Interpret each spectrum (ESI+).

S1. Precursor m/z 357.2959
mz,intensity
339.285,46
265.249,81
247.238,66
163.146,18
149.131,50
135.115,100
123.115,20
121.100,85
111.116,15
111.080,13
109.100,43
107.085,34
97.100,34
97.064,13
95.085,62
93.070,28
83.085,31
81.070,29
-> Neutral losses: H2O to 339.285. Low-mass fragments fit 111.116 C8H15+, 97.100 C7H13+, 83.085 C6H11+, 81.070 C6H9+. It comes off at 520 s.

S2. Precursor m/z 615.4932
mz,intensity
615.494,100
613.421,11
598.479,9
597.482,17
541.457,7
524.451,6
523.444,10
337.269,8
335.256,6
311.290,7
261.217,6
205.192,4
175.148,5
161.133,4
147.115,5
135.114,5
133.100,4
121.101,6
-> Ion formula probably C39H67O5+. This scan alone may not settle the call. It comes off at 550 s.

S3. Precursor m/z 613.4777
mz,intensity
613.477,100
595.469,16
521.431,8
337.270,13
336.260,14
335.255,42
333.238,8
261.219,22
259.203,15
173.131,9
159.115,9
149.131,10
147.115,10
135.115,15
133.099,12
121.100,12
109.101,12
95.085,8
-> Neutral losses: H2O to 595.469. Low-mass fragments fit 95.085 C7H11+. It comes off at 580 s.

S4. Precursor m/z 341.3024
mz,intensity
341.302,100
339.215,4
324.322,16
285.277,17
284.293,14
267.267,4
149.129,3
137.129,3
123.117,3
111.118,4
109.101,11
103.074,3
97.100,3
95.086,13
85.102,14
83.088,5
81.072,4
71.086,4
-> Low-mass fragments fit 123.117 C9H15+, 111.118 C8H15+, 95.086 C7H11+, 85.102 C6H13+, 71.086 C5H11+. It comes off at 545 s.

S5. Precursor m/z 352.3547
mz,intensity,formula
352.355,100,C23H46NO+ (precursor)
310.342,5,
292.304,4,
264.263,5,
184.075,3,
100.076,22,C5H10NO+
83.071,6,
82.066,4,C5H8N+
-> Ion formula probably C23H46NO+. This scan alone may not settle the call. It comes off at 595 s.

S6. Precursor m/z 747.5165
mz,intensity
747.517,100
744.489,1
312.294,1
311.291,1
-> Ion formula probably C38H76NaO12+. This scan alone may not settle the call. It comes off at 570 s.

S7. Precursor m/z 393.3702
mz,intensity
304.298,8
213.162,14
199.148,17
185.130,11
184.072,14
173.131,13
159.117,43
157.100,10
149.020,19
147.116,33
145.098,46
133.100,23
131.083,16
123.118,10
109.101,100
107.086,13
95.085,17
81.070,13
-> Low-mass fragments fit 159.117 C12H15+, 123.118 C9H15+, 107.086 C8H11+, 81.070 C6H9+. It comes off at 591 s.

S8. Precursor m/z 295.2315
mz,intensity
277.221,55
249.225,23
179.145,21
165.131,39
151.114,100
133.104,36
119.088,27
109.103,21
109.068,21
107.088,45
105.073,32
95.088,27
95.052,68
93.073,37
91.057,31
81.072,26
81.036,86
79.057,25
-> Neutral losses: H2O to 277.221, CH2O2 to 249.225. It comes off at 447 s.

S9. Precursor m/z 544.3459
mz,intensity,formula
544.345,12,C28H51NO7P+ (precursor)
528.353,5,
486.276,7,
485.272,25,
340.298,7,
339.295,35,
185.079,4,
184.076,100,C12H10NO+
146.984,40,C4H4O4P+
125.003,6,
104.109,22,
86.098,5,
-> A weak lead: LPC 20:4, C28H50NO7P, [M+H]+. It comes off at 430 s.

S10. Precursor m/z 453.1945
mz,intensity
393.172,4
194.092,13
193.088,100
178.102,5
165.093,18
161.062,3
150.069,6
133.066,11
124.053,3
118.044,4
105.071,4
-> Ion formula probably C26H29O7+. This scan alone may not settle the call. Some main peaks are unassigned, so the spectrum may be mixed. It comes off at 420 s.

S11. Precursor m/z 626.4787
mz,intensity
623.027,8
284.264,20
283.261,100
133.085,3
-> Ion formula probably C32H68NO10+. This scan alone may not settle the call. It comes off at 537 s.

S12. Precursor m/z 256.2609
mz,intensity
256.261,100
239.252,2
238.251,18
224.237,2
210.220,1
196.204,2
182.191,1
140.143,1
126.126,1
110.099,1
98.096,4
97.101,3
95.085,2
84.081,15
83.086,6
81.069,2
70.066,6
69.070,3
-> Neutral losses: H2O to 238.251. Low-mass fragments fit 140.143 C9H18N+, 98.096 C6H12N+, 97.101 C7H13+. It comes off at 554 s.

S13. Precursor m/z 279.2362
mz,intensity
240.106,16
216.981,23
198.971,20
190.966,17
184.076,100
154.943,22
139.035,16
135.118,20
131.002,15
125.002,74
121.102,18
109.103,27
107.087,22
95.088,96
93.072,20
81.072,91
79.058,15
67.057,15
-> Not annotated. It comes off at 430 s.

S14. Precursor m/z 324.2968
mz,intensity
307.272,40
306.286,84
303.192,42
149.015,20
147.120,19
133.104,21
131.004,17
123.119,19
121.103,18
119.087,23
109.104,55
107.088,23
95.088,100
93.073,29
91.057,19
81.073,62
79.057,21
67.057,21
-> Neutral losses: NH3 to 307.272, H2O to 306.286. It comes off at 467 s.

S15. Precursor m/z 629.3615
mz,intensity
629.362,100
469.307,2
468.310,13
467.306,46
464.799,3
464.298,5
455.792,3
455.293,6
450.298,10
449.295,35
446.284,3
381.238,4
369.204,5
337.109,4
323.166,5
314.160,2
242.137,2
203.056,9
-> Neutral losses: C6H10O5 to 467.306, C6H12O6 to 449.295. It comes off at 447 s.

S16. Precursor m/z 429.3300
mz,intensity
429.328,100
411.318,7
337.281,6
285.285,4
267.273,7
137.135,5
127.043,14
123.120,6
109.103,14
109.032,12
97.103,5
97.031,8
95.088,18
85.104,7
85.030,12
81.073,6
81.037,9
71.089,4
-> Neutral losses: H2O to 411.318. It comes off at 470 s.

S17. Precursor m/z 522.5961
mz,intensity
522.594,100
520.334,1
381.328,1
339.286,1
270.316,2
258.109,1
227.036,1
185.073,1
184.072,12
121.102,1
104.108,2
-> Low-mass fragments fit 121.102 C9H13+, 104.108 C5H14NO+. Often a marker: 104.108 (choline); isomers are possible. It comes off at 599 s.

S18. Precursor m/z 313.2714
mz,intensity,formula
313.272,100,C19H37O3+ (precursor)
275.256,5,
257.246,22,C16H33O2+ loss of C3H4O
239.233,8,
137.130,4,
135.115,4,
123.116,8,C9H15+
121.100,3,
109.101,25,C8H13+
103.076,7,C5H11O2+
97.101,8,C7H13+
95.085,40,C7H11+
89.060,5,
85.101,17,C6H13+
83.086,10,C6H11+
81.070,15,C6H9+
71.086,11,C5H11+
69.070,5,C5H9+
-> A weak lead: MG 16:0, C19H38O4, [M+H-H2O]+. It comes off at 512 s.

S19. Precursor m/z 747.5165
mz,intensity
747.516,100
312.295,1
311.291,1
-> Likely formula C40H75O10P ([M+H]+, ion C40H76O10P+). This scan alone may not settle the call. It comes off at 569 s.

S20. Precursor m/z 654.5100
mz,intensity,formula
652.444,21,
651.439,45,
637.470,3,
339.288,6,C21H39O3+
339.174,5,
312.295,18,
311.292,100,C20H39O2+
299.182,4,
281.173,7,C16H25O4+
133.085,4,
-> [M+NH4]+ of C34H68O10; a weak lead is CCCCCCCCCCCCCCCCCC(=O)OCCOCCOCCOCCOCCOCCOCCOCCO or something close to it. It comes off at 575 s.
Chance of each structure for C34H68O10 [M+NH4]+: CCCCCCCCCCCCCCCCCC(=O)OCCOCCOCCOCCOCCOCCOCCOCCO 51%; CC(C)CCCCCCCCCCCCCCC(=O)OCCOCCOCCOCCOCCOCCOCCOCCO 6%; something else 43%

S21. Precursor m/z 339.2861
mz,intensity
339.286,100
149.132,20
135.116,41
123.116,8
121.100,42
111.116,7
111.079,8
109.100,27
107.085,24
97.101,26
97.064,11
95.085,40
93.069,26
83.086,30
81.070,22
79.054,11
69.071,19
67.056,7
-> Low-mass fragments fit 111.116 C8H15+, 97.101 C7H13+, 95.085 C7H11+, 83.086 C6H11+, 81.070 C6H9+, 79.054 C6H7+, 69.071 C5H9+, 67.056 C5H7+. It comes off at 515 s.

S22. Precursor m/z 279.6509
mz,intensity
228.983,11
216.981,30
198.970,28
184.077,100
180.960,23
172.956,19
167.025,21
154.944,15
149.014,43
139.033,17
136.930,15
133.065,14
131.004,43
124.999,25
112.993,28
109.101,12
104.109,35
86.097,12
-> No annotation. It comes off at 416 s.

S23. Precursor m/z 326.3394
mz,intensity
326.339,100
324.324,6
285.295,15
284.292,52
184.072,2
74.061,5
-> Ion formula C21H44NO+; adduct and structure open. This scan alone may not settle the call. It comes off at 593 s.

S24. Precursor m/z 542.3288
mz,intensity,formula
542.328,7,C28H49NO7P+ (precursor)
484.257,5,
483.255,17,C25H40O7P+ loss of C3H9N
338.281,4,
337.278,19,
185.079,4,
184.075,100,C12H10NO+
146.984,26,C4H4O4P+
125.002,3,
-> A weak lead: LPC 20:5, C28H48NO7P, [M+H]+. This scan alone may not settle the call. It comes off at 408 s.

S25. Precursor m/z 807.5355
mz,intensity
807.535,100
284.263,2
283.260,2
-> Ion formula probably C44H81KO8P+. Another ion of the same compound would help confirm this. It comes off at 530 s.

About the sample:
Source given for the study: food metagenome
MS platform: maXis
Material: food
Method: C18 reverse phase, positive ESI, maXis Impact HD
Extract: ethanol-water
Data set: GFOP - Food - Plate1-26;28
Keywords: Food, Global FoodOmics, GFOP, Beverage
MassIVE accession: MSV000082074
